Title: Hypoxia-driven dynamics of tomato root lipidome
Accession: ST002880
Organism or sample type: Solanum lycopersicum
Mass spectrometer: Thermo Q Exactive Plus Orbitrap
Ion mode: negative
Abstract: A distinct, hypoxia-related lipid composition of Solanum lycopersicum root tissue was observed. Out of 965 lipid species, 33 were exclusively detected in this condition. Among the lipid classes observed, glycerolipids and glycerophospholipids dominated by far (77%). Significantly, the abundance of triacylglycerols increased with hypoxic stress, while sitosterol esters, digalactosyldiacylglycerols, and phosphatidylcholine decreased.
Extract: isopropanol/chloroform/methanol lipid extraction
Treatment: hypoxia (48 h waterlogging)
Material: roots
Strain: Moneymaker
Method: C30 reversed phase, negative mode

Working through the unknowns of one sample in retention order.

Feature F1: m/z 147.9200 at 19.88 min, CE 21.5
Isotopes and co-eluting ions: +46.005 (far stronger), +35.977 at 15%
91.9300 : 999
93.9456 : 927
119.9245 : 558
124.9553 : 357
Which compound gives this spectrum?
Likely inorganic or metal-containing ion. This scan alone may not settle the call.

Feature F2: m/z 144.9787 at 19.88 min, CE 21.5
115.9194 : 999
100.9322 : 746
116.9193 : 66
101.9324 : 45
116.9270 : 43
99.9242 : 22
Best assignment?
Likely inorganic or metal-containing ion. The spectrum may be mixed.

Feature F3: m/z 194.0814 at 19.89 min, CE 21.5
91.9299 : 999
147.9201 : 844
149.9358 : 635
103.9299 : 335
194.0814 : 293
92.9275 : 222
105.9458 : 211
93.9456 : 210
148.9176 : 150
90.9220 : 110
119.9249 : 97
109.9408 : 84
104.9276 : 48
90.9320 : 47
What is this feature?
Likely inorganic or metal-containing ion. The spectrum may be mixed.

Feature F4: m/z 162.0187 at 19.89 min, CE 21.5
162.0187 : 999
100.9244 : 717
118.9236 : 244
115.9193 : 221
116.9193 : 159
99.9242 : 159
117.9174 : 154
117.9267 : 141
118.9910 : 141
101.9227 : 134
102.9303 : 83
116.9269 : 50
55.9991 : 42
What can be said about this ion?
Likely inorganic or metal-containing ion. The spectrum may be mixed.

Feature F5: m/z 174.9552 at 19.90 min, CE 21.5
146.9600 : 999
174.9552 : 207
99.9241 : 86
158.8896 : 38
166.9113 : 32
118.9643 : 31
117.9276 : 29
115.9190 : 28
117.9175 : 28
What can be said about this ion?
Likely inorganic or metal-containing ion.

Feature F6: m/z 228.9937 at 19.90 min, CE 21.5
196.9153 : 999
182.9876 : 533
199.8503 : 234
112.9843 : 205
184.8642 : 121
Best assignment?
Ion formula probably C4H3F6O4-. Another ion of the same compound would help confirm this. The spectrum may be mixed.

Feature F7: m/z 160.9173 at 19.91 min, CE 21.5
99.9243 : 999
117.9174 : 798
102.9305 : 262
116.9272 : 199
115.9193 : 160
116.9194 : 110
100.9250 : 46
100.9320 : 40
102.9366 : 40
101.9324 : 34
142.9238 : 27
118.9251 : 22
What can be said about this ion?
Likely inorganic or metal-containing ion. The spectrum may be mixed.

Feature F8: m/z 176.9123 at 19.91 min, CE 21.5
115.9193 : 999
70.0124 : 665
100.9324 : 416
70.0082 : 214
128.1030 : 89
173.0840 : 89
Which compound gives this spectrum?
Likely inorganic or metal-containing ion. This scan alone may not settle the call.

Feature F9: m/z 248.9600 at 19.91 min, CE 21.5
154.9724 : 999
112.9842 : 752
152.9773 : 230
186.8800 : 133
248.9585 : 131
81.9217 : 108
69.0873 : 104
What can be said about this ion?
Likely inorganic or metal-containing ion.

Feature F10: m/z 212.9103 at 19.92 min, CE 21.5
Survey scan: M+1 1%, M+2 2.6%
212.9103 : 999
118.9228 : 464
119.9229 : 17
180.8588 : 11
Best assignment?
Likely inorganic or metal-containing ion.

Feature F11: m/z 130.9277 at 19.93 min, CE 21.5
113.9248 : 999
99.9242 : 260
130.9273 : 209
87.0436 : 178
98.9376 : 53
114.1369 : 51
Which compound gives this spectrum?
Likely inorganic or metal-containing ion.

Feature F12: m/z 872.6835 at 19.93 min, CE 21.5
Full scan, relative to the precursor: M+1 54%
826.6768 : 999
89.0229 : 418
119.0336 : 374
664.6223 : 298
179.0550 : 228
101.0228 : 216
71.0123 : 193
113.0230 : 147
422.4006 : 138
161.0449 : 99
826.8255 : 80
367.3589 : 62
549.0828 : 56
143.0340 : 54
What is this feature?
The ion is C49H94NO11-.

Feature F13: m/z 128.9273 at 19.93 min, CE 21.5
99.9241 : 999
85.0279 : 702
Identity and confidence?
Likely inorganic or metal-containing ion. This scan alone may not settle the call. The spectrum may be mixed.

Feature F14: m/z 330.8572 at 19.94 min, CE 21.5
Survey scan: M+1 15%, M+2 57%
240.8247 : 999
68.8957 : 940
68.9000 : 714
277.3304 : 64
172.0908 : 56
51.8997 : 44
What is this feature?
Likely inorganic or metal-containing ion.

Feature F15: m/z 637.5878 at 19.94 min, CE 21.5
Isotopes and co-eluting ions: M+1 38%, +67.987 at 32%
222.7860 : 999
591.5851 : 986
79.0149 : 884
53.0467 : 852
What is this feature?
Ion formula probably C39H77N2O4-. This scan alone may not settle the call.
